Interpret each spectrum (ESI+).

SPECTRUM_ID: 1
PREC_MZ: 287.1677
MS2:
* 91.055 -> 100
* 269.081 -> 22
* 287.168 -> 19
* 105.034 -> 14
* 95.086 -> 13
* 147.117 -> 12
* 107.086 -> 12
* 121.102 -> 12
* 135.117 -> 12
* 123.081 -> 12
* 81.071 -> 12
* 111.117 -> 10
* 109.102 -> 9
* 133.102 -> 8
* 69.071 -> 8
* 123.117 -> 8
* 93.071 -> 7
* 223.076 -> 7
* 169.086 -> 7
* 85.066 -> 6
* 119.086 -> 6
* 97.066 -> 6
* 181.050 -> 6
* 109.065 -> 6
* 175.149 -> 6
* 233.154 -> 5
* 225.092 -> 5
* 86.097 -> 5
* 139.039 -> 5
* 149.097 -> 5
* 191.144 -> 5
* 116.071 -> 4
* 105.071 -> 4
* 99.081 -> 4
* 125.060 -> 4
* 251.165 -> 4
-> Formula candidates: C15H27O3S+, score 0.75. Assuming C15H27O3S+: fragment formulas: 251.165 C15H23O3+, 233.154 C15H21O2+, 191.144 C13H19O+, 175.149 C13H19+, 169.086 C9H13O3+, 149.097 C10H13O+, 147.117 C11H15+, 139.039 C7H7O3+, 135.117 C10H15+, 133.102 C10H13+, 125.060 C7H9O2+, 123.117 C9H15+, 123.081 C8H11O+, 121.102 C9H13+, 119.086 C9H11+, 111.117 C8H15+, 109.102 C8H13+, 109.065 C7H9O+, 107.086 C8H11+, 105.071 C8H9+, 105.034 C7H5O+, 99.081 C6H11O+, 97.066 C6H9O+, 95.086 C7H11+, 93.071 C7H9+, 91.055 C7H7+, 85.066 C5H9O+, 81.071 C6H9+, 69.071 C5H9+. RT 717 s.

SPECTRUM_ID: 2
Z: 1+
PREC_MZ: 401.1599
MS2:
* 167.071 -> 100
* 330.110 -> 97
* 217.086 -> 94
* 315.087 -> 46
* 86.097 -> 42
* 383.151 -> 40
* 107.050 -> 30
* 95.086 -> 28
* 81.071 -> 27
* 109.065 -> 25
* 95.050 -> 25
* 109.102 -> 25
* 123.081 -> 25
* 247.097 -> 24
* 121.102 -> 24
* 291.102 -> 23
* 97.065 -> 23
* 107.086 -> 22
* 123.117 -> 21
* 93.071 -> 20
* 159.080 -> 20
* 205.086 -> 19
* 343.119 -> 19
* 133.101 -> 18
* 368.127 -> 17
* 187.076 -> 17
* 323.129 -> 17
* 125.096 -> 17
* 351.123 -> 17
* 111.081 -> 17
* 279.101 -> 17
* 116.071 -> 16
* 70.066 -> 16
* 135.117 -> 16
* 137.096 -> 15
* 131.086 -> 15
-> Neutral losses: H2O to 383.151. Low-mass fragments fit 135.117 C10H15+, 133.101 C10H13+, 131.086 C10H11+, 123.117 C9H15+, 121.102 C9H13+, 116.071 C5H10NO2+, 111.081 C7H11O+, 109.102 C8H13+, 109.065 C7H9O+, 107.086 C8H11+, 107.050 C7H7O+, 97.065 C6H9O+, 95.086 C7H11+, 95.050 C6H7O+, 93.071 C7H9+, 86.097 C5H12N+, 81.071 C6H9+, 70.066 C4H8N+. Possible markers: 86.097 (leucine or isoleucine immonium), 70.066 (proline immonium). RT 724 s.

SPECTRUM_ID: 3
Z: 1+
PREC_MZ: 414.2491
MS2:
* 396.238 -> 100 "C21H34NO6+ loss of H2O"
* 378.227 -> 43
* 170.118 -> 35 "C9H16NO2+"
* 354.228 -> 30 "C19H32NO5+ loss of C2H4O2"
* 184.134 -> 29 "C10H18NO2+"
* 226.144 -> 28 "C12H20NO3+"
* 414.250 -> 24 "precursor"
* 149.096 -> 14 "C10H13O+"
* 293.211 -> 13 "C18H29O3+"
* 227.127 -> 13 "C12H19O4+"
* 125.096 -> 13 "C8H13O+"
* 191.107 -> 13 "C12H15O2+"
* 336.218 -> 13 "C19H30NO4+ loss of C2H6O3"
* 163.112 -> 12 "C11H15O+"
* 342.174 -> 12
* 107.086 -> 12 "C8H11+"
* 95.086 -> 11 "C7H11+"
* 132.011 -> 11
* 209.118 -> 10 "C12H17O3+"
* 81.071 -> 10 "C6H9+"
* 228.105 -> 9
* 135.117 -> 8 "C10H15+"
* 208.134 -> 8 "C12H18NO2+"
* 135.081 -> 8 "C9H11O+"
* 173.096 -> 8 "C12H13O+"
* 86.061 -> 8 "C4H8NO+"
* 121.102 -> 8 "C9H13+"
* 145.101 -> 7 "C11H13+"
* 109.102 -> 7 "C8H13+"
* 97.065 -> 7 "C6H9O+"
* 123.081 -> 7 "C8H11O+"
* 86.097 -> 7 "C5H12N+"
* 153.091 -> 7 "C9H13O2+"
* 182.154 -> 7 "C11H20NO+"
* 133.102 -> 7 "C10H13+"
* 275.201 -> 6 "C18H27O2+"
-> C21H36NO7+; most likely C21H35NO7 as [M+H]+. No structure assigned. RT 736 s.

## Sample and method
Source: Mus musculus
Mass spectrometer: Q-Exactive
Study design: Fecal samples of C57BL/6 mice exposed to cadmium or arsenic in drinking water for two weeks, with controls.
Strain: C57BL/6
Material: feces
Medium: drinking water
Time: 2 weeks exposure
Method: nanoLC Q-Exactive positive DDA
Data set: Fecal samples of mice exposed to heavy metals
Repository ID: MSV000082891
